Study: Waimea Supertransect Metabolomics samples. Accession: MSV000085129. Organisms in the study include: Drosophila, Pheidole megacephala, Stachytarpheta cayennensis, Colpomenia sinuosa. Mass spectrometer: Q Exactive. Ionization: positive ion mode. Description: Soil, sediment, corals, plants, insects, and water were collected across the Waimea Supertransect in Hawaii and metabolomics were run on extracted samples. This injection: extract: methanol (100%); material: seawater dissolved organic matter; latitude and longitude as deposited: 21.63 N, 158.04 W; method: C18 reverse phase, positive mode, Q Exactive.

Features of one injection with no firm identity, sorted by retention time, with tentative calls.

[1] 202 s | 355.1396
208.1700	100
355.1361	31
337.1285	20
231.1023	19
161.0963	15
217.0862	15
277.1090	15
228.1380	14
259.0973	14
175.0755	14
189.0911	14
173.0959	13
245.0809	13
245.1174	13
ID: Likely formula C17H22O8 ([M+H]+, ion C17H23O8+).
Structure candidates for C17H22O8 [M+H]+, most likely first: CC(=O)OCC1=C2C(=CC3(C)CCC(O)(O3)C(C)(O)CC2O)OC1=O: 0.26; CC(=O)C(O)C1=C2C(=CC3(C)CCC(O)(O3)C(C)(O)CC2O)OC1=O: 0.03; not listed: 0.71
Annotated peaks: 337.1285 C17H21O7+ (H2O lost); 277.1090 C15H17O5+ (C2H6O3 lost); 259.0973 C15H15O4+ (C2H8O4 lost); 245.1174 C15H17O3+; 245.0809 C14H13O4+; 231.1023 C14H15O3+; 217.0862 C13H13O3+; 189.0911 C12H13O2+; 175.0755 C11H11O2+; 161.0963 C11H13O+

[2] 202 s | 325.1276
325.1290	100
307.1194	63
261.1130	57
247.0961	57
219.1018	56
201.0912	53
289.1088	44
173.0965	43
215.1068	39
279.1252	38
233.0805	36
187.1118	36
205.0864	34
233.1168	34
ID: Likely formula C16H20O7 ([M+H]+, ion C16H21O7+).
Annotated peaks: 325.1290 C16H21O7+ precursor; 307.1194 C16H19O6+ (H2O lost); 289.1088 C16H17O5+ (2 H2O lost); 279.1252 C15H19O5+ (CH2O2 lost); 261.1130 C15H17O4+ (CH2O2 + H2O lost); 219.1018 C13H15O3+; 215.1068 C14H15O2+; 205.0864 C12H13O3+; 201.0912 C13H13O2+; 187.1118 C13H15O+; 173.0965 C12H13O+

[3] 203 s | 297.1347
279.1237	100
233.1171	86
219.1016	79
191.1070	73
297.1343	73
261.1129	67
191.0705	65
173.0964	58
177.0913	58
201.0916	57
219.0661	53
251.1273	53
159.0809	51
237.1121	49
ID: Likely formula C15H20O6 ([M+H]+, ion C15H21O6+).
Annotated peaks: 297.1343 C15H21O6+ precursor; 279.1237 C15H19O5+ (H2O lost); 261.1129 C15H17O4+ (2 H2O lost); 237.1121 C13H17O4+ (C2H4O2 lost); 233.1171 C14H17O3+ (CH2O2 + H2O lost); 219.1016 C13H15O3+ (C2H6O3 lost); 219.0661 C12H11O4+ (C3H10O2 lost); 201.0916 C13H13O2+ (C2H8O4 lost); 191.1070 C12H15O2+; 191.0705 C11H11O3+; 177.0913 C11H13O2+; 173.0964 C12H13O+; 159.0809 C11H11O+

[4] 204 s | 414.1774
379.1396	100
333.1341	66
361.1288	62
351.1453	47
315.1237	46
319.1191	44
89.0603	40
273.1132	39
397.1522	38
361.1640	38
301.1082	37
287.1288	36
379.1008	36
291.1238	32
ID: Reads as metal adduct ion.

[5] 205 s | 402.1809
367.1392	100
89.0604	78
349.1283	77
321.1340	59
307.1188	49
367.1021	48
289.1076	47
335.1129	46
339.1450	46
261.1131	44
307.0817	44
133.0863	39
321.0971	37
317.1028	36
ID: Reads as calcium adduct ion (CaC17H32NO7+).

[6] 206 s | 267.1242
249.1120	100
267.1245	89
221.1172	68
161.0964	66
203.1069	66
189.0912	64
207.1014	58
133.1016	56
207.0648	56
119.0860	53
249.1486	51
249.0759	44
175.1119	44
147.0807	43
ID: Ion formula C14H19O5+; adduct and structure open.
Structure candidates for C14H18O5 [M+H]+, most likely first: CC1C(=O)OC2C(=O)C3(CCC(=O)O3)C(C)CCC12: 0.10; not listed: 0.90
Annotated peaks: 267.1245 C14H19O5+ precursor; 221.1172 C13H17O3+ (CH2O2 lost); 203.1069 C13H15O2+ (CH2O2 + H2O lost); 189.0912 C12H13O2+ (C2H6O3 lost); 175.1119 C12H15O+ (C2H4O4 lost); 161.0964 C11H13O+; 147.0807 C10H11O+; 133.1016 C10H13+; 119.0860 C9H11+

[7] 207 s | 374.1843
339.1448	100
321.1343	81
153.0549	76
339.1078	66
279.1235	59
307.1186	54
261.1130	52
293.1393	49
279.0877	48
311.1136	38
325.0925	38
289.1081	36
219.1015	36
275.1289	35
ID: Reads as metal adduct ion.

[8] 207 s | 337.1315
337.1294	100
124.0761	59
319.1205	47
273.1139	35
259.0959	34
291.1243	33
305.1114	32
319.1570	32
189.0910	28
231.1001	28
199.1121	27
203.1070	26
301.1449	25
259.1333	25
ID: Formula candidates: C18H17N4O3+ (76% of fragment height). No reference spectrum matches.

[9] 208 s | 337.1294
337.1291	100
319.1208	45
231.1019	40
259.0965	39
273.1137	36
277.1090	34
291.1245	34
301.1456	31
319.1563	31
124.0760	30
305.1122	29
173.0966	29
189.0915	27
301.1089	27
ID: Ion formula C17H21O7+; adduct and structure open.
Annotated peaks: 337.1291 C17H21O7+ precursor; 301.1089 C17H17O5+ (2 H2O lost); 291.1245 C16H19O5+ (CH2O2 lost); 277.1090 C15H17O5+ (C2H4O2 lost); 273.1137 C16H17O4+ (CH2O2 + H2O lost); 259.0965 C15H15O4+ (C2H6O3 lost); 231.1019 C14H15O3+; 189.0915 C12H13O2+; 173.0966 C12H13O+

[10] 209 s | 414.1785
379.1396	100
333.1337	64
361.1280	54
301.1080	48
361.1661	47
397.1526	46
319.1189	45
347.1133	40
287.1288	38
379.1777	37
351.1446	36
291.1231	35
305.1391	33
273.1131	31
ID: Reads as metal adduct ion.

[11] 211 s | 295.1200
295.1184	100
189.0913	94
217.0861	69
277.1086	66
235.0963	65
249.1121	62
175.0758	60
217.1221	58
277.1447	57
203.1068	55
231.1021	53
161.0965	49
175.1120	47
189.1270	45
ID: Tentative composition C15H19O6+.
Annotated peaks: 295.1184 C15H19O6+ precursor; 277.1086 C15H17O5+ (H2O lost); 249.1121 C14H17O4+ (CH2O2 lost); 231.1021 C14H15O3+ (CH2O2 + H2O lost); 217.0861 C13H13O3+ (C2H6O3 lost); 203.1068 C13H15O2+ (C2H4O4 lost); 189.0913 C12H13O2+; 175.1120 C12H15O+; 175.0758 C11H11O2+; 161.0965 C11H13O+

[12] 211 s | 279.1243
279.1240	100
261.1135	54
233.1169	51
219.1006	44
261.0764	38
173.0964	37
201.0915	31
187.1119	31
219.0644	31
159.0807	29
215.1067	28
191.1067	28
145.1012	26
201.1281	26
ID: Likely formula C15H18O5 ([M+H]+, ion C15H19O5+).
Annotated peaks: 279.1240 C15H19O5+ precursor; 261.1135 C15H17O4+ (H2O lost); 215.1067 C14H15O2+ (CH2O2 + H2O lost); 201.1281 C14H17O+ (CH2O4 lost); 201.0915 C13H13O2+ (C2H6O3 lost); 191.1067 C12H15O2+ (C3H4O3 lost); 187.1119 C13H15O+ (C2H4O4 lost); 173.0964 C12H13O+; 159.0807 C11H11O+; 145.1012 C11H13+

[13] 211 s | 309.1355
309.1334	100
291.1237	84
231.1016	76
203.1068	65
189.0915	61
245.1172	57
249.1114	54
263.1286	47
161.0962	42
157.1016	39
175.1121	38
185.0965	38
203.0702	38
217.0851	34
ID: Likely formula C16H20O6 ([M+H]+, ion C16H21O6+).
Annotated peaks: 309.1334 C16H21O6+ precursor; 291.1237 C16H19O5+ (H2O lost); 263.1286 C15H19O4+ (CH2O2 lost); 245.1172 C15H17O3+ (CH2O2 + H2O lost); 231.1016 C14H15O3+ (C2H6O3 lost); 203.1068 C13H15O2+; 189.0915 C12H13O2+; 185.0965 C13H13O+; 175.1121 C12H15O+; 161.0962 C11H13O+; 157.1016 C12H13+

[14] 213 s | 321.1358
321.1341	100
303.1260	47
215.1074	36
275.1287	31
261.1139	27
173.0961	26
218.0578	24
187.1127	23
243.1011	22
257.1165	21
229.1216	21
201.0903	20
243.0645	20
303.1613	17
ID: Likely formula C17H20O6 ([M+H]+, ion C17H21O6+).
Annotated peaks: 321.1341 C17H21O6+ precursor; 275.1287 C16H19O4+ (CH2O2 lost); 261.1139 C15H17O4+ (C2H4O2 lost); 218.0578 C12H10O4+•; 215.1074 C14H15O2+; 187.1127 C13H15O+; 173.0961 C12H13O+

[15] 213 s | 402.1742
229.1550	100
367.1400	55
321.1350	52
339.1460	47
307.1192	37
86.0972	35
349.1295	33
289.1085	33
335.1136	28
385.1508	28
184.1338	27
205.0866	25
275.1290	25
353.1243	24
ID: Ion formula C18H28NO9+; adduct and structure open.
Annotated peaks: 385.1508 C18H25O9+ (NH3 lost); 367.1400 C18H23O8+ (H2O + NH3 lost); 353.1243 C17H21O8+ (CH7NO lost); 349.1295 C18H21O7+ (2 H2O + NH3 lost); 339.1460 C17H23O7+ (CH5NO2 lost); 335.1136 C17H19O7+ (CH9NO2 lost); 321.1350 C17H21O6+ (CH7NO3 lost); 307.1192 C16H19O6+ (C2H9NO3 lost); 289.1085 C16H17O5+; 275.1290 C16H19O4+; 205.0866 C12H13O3+; 184.1338 C10H18NO2+

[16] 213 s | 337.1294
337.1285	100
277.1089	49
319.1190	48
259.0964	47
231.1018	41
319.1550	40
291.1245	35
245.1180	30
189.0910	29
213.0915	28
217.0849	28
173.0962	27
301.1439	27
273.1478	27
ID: Tentative composition C17H21O7+. Possibly formed in the source.
Annotated peaks: 337.1285 C17H21O7+ precursor; 319.1190 C17H19O6+ (H2O lost); 291.1245 C16H19O5+ (CH2O2 lost); 277.1089 C15H17O5+ (C2H4O2 lost); 259.0964 C15H15O4+ (C2H6O3 lost); 245.1180 C15H17O3+ (C2H4O4 lost); 231.1018 C14H15O3+; 213.0915 C14H13O2+; 189.0910 C12H13O2+; 173.0962 C12H13O+

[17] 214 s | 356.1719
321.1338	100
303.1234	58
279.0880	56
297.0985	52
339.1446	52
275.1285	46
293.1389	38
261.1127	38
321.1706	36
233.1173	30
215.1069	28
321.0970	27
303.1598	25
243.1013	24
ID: Reads as calcium adduct ion (CaC13H32O8+).

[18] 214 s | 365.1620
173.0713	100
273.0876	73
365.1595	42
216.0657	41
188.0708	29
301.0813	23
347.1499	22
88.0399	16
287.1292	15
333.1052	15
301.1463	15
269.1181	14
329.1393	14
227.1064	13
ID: Ion formula C19H25O7+; adduct and structure open. A better scan would help confirm this. Some main peaks are unassigned, so the spectrum may be mixed.

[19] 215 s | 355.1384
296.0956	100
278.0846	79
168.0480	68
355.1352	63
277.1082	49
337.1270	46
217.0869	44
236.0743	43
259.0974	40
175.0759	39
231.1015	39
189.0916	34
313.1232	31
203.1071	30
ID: Neutral losses: C6H12O6 to 175.0759. No formula scored well. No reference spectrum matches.

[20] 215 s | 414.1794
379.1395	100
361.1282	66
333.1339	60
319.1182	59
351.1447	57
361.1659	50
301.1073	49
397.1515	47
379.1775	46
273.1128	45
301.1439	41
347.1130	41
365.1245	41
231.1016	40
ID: Reads as metal adduct ion. A better scan would help confirm this.

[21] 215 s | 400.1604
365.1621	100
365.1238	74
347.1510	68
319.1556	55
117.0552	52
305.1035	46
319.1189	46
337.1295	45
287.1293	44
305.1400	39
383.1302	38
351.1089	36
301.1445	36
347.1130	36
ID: Likely formula C18H22O9 ([M+NH4]+, ion C18H26NO9+).
Annotated peaks: 365.1238 C18H21O8+ (H2O + NH3 lost); 351.1089 C17H19O8+ (CH7NO lost); 347.1130 C18H19O7+ (2 H2O + NH3 lost); 337.1295 C17H21O7+ (CH5NO2 lost); 319.1189 C17H19O6+ (CH7NO3 lost); 305.1400 C17H21O5+ (CH5NO4 lost); 305.1035 C16H17O6+ (C2H9NO3 lost); 287.1293 C17H19O4+; 117.0552 C5H9O3+

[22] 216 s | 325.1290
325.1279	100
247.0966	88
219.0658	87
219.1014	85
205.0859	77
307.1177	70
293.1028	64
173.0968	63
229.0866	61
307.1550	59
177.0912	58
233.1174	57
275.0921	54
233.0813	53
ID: Likely formula C16H20O7 ([M+H]+, ion C16H21O7+).
Annotated peaks: 325.1279 C16H21O7+ precursor; 307.1177 C16H19O6+ (H2O lost); 293.1028 C15H17O6+ (CH4O lost); 275.0921 C15H15O5+ (CH6O2 lost); 247.0966 C14H15O4+ (C2H6O3 lost); 233.1174 C14H17O3+ (C2H4O4 lost); 233.0813 C13H13O4+ (C3H8O3 lost); 229.0866 C14H13O3+ (C2H8O4 lost); 219.0658 C12H11O4+; 205.0859 C12H13O3+; 177.0912 C11H13O2+; 173.0968 C12H13O+

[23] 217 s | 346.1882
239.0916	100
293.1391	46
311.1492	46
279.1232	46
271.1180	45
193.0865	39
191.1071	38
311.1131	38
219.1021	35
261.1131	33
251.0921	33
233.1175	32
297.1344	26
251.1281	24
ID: Likely formula C16H24O7 ([M+NH4]+, ion C16H28NO7+).
Annotated peaks: 311.1492 C16H23O6+ (H2O + NH3 lost); 297.1344 C15H21O6+ (CH7NO lost); 293.1391 C16H21O5+ (2 H2O + NH3 lost); 279.1232 C15H19O5+ (CH9NO2 lost); 271.1180 C13H19O6+ (C3H9NO lost); 261.1131 C15H17O4+ (CH11NO3 lost); 251.1281 C14H19O4+ (C2H9NO3 lost); 251.0921 C13H15O5+ (C3H13NO2 lost); 233.1175 C14H17O3+; 219.1021 C13H15O3+

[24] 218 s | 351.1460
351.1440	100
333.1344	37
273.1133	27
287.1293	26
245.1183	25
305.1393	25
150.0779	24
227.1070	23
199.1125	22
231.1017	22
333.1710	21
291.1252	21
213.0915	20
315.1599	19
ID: Likely formula C18H22O7 ([M+H]+, ion C18H23O7+).
Annotated peaks: 351.1440 C18H23O7+ precursor; 333.1344 C18H21O6+ (H2O lost); 305.1393 C17H21O5+ (CH2O2 lost); 291.1252 C16H19O5+ (C2H4O2 lost); 287.1293 C17H19O4+ (CH2O2 + H2O lost); 273.1133 C16H17O4+ (C2H6O3 lost); 245.1183 C15H17O3+; 231.1017 C14H15O3+; 227.1070 C15H15O2+; 213.0915 C14H13O2+; 199.1125 C14H15O+

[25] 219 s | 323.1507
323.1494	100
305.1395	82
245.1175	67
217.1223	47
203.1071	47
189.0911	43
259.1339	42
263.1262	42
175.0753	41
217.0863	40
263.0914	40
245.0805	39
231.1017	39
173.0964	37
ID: Likely formula C17H22O6 ([M+H]+, ion C17H23O6+).
Annotated peaks: 323.1494 C17H23O6+ precursor; 305.1395 C17H21O5+ (H2O lost); 263.0914 C14H15O5+ (C3H8O lost); 259.1339 C16H19O3+ (CH2O2 + H2O lost); 245.1175 C15H17O3+ (C2H6O3 lost); 231.1017 C14H15O3+ (C3H8O3 lost); 217.1223 C14H17O2+; 217.0863 C13H13O3+; 203.1071 C13H15O2+; 189.0911 C12H13O2+; 175.0753 C11H11O2+; 173.0964 C12H13O+

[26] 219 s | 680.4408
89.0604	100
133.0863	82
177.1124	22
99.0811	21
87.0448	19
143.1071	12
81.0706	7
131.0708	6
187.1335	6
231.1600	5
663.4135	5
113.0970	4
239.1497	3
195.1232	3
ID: Tentatively OCCOCCOCCOCCOCCOCCOCCCCOCCOCCOCCOCCOCCOCCOCCO or a related isomer (C30H62O15, [M+NH4]+). Likely class: Organooxygen compounds.
Structure candidates for C30H62O15 [M+NH4]+, most likely first: CCOCCOCCOCCOCCOCCOCCOCCOCCOCCOCCOCCOCCOCCOCCO: 0.30; OCCOCCOCCOCCOCCOCCOCCCCOCCOCCOCCOCCOCCOCCOCCO: 0.17; not listed: 0.53
Annotated peaks: 231.1600 C12H23O4+; 187.1335 C10H19O3+; 177.1124 C8H17O4+; 143.1071 C8H15O2+; 133.0863 C6H13O3+; 131.0708 C6H11O3+; 99.0811 C6H11O+; 89.0604 C4H9O2+; 87.0448 C4H7O2+; 81.0706 C6H9+

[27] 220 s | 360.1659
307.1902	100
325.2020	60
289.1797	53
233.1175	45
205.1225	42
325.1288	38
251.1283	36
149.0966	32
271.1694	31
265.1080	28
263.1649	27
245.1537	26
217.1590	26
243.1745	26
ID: Likely formula C16H22O8 ([M+NH4]+, ion C16H26NO8+).
Annotated peaks: 325.1288 C16H21O7+ (H2O + NH3 lost); 265.1080 C14H17O5+ (C2H9NO3 lost); 251.1283 C14H19O4+; 233.1175 C14H17O3+; 217.1590 C15H21O+; 205.1225 C13H17O2+; 149.0966 C10H13O+

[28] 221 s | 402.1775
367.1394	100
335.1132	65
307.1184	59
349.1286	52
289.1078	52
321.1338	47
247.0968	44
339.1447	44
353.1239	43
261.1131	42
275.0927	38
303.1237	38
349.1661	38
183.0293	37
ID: Reads as metal adduct ion.

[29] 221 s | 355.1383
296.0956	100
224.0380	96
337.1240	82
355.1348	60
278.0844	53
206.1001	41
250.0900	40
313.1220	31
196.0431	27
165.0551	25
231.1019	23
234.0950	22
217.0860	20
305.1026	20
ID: Reads as calcium adduct ion (CaC15H27N2O3S+).
